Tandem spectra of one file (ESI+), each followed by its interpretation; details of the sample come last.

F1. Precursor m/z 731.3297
(731.3293,1.00) "precursor"
(667.2765,0.65) "C37H39N4O8+"
(699.3031,0.62) "C38H43N4O9+"
(635.2505,0.42) "C36H35N4O7+"
(580.2680,0.24)
(668.2831,0.08)
(700.3063,0.05)
(636.2547,0.05)
(607.2552,0.04)
(649.2674,0.04) "C37H37N4O7+"
(639.2809,0.04) "C36H39N4O7+"
Ion C39H47N4O10+, likely [M+H]+ of C39H46N4O10; structure open. It comes off at 4.0 min.

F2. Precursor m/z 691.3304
(691.3303,1.00) "precursor"
(631.3089,0.20)
(387.1404,0.09)
(531.2571,0.03)
(255.0975,0.02) "C14H16NaO3+"
(632.3102,0.01)
(543.2537,0.01) "C28H40NaO9+"
(659.2722,0.01)
Tentatively CC=C(C)C(=O)OC1C(C)=C2C(C1OC(=O)CCCCCCC)C(C)(OC(C)=O)CC(OC(=O)CCC)C(O)(C(C)(O)C(=O)O)C2O (C34H52O13, [M+Na]+). It comes off at 4.0 min.
Candidates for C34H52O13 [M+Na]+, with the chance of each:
  CC=C(C)C(=O)OC1C(C)=C2C(C1OC(=O)CCCCCCC)C(C)(OC(C)=O)CC(OC(=O)CCC)C(O)(C(C)(O)C(=O)O)C2O: 64%
  not listed: 36%

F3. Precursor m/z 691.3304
(387.1407,1.00)
(255.0975,0.53) "C14H16NaO3+"
(211.0723,0.47) "C12H12NaO2+"
(147.0811,0.36) "C10H11O+"
(210.0651,0.27) "C12H11NaO2+•"
(189.0897,0.26) "C12H13O2+"
(299.0889,0.26)
(161.0944,0.18) "C9H14NaO+"
(229.0812,0.17) "C12H14NaO3+"
(337.1759,0.16) "C20H26NaO3+"
(231.0995,0.15)
(277.1067,0.14) "C15H17O5+"
(173.0955,0.13) "C12H13O+"
(251.0928,0.12)
(237.0893,0.12)
(281.0759,0.12) "C15H14NaO4+"
(171.0796,0.12) "C12H11O+"
(57.0693,0.12) "C4H9+"
(355.1883,0.11)
(170.0730,0.11) "C12H10O+•"
(187.1105,0.10) "C13H15O+"
(241.0844,0.10)
Tentatively CC=C(C)C(=O)OC1C(C)=C2C(C1OC(=O)CCCCCCC)C(C)(OC(C)=O)CC(OC(=O)CCC)C(O)(C(C)(O)C(=O)O)C2O (C34H52O13, [M+Na]+). This scan alone may not settle the call. It comes off at 4.0 min.
Candidates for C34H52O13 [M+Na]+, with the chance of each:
  CC=C(C)C(=O)OC1C(C)=C2C(C1OC(=O)CCCCCCC)C(C)(OC(C)=O)CC(OC(=O)CCC)C(O)(C(C)(O)C(=O)O)C2O: 60%
  not listed: 40%

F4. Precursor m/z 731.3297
(731.3282,1.00) "precursor"
(699.3011,0.18) "C38H43N4O9+"
(667.2753,0.13) "C37H39N4O8+"
(635.2484,0.03) "C36H35N4O7+"
(700.3049,0.01)
(649.2632,0.01) "C37H37N4O7+"
(580.2699,0.01) "C36H38NO6+"
(668.2804,0.01)
Ion C39H47N4O10+, likely [M+H]+ of C39H46N4O10; structure open. This scan alone may not settle the call. It comes off at 4.0 min.

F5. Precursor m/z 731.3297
(580.2673,1.00)
(635.2485,0.56) "C36H35N4O7+"
(565.2415,0.45)
(579.2607,0.44)
(575.2289,0.41)
(667.2733,0.33) "C37H39N4O8+"
(515.2062,0.31) "C31H31O7+"
(625.2664,0.29) "C35H37N4O7+"
(603.2227,0.28) "C34H35O10+"
(494.2307,0.27)
(581.2693,0.26)
(607.2558,0.25)
(533.2171,0.24) "C31H33O8+"
(699.3007,0.22) "C38H43N4O9+"
(639.2791,0.22) "C36H39N4O7+"
(428.1591,0.19) "C25H22N3O4+"
(548.2399,0.18)
(516.2148,0.18) "C29H30N3O6+"
(636.2509,0.17)
(537.2513,0.15)
(604.2290,0.14)
(551.2593,0.14)
Ion C39H47N4O10+, likely [M+H]+ of C39H46N4O10; structure open. This scan alone may not settle the call. It comes off at 4.0 min.

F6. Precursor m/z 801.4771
(801.4751,1.00) "precursor"
(523.2517,0.16)
(519.2922,0.12)
(305.1718,0.03)
(491.2613,0.02)
(703.3979,0.01)
(465.2060,0.01) "C22H34NaO9+"
(743.4311,0.01)
(639.4252,0.01)
(121.1009,0.01) "C9H13+"
(333.2010,0.01) "C18H30NaO4+"
(85.0275,0.01) "C4H5O2+"
(520.2951,0.01)
(243.0836,0.01) "C9H16NaO6+"
(524.2542,0.01)
Best ion formula, uncertain: C43H70NaO12+. It comes off at 4.1 min.

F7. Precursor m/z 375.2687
(121.1005,1.00) "C9H13+"
(119.0843,0.79) "C9H11+"
(81.0689,0.55) "C6H9+"
(109.1012,0.50) "C8H13+"
(375.2675,0.49) "precursor"
(145.1004,0.46) "C11H13+"
(175.1105,0.42) "C12H15O+"
(131.0860,0.40) "C10H11+"
(171.1172,0.35) "C13H15+"
(187.1473,0.32) "C14H19+"
(157.1006,0.32) "C12H13+"
(133.0995,0.31)
(105.0683,0.28)
(93.0685,0.28) "C7H9+"
(159.1154,0.27) "C12H15+"
(121.0645,0.26) "C8H9O+"
(169.0993,0.26)
(95.0483,0.25) "C6H7O+"
(143.0861,0.23) "C11H11+"
(173.1336,0.23)
(91.0533,0.23) "C7H7+"
(175.1474,0.23) "C13H19+"
Best ion formula, uncertain: C27H35O+. It comes off at 4.1 min.
Candidates, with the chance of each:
  3-hydroxy-10'-apo-alpha-carotenal, CC(C=CC=O)=CC=CC=C(C)C=CC=C(C)C=CC1C(C)=CC(O)CC1(C)C as [M+H-H2O]+: 13%
  CC(C=CC=O)=CC=CC=C(C)C=CC=C(C)C=CC1C(C)=CC=CC1(C)C as [M+H]+ (in silico): 9%
  not listed: 78%

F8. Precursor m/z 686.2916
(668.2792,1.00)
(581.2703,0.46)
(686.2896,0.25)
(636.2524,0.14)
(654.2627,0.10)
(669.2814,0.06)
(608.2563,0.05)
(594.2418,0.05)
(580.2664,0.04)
Ion C37H41N4O9+, likely [M+H]+ of C37H40N4O9; structure open. What was isolated is the M+1 isotope of that ion. It comes off at 4.2 min.

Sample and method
Organism or sample type: Thapsia garganica
Preparation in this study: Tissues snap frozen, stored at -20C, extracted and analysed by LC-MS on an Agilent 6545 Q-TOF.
Data set: Thapsia Chemical Defense
Accession: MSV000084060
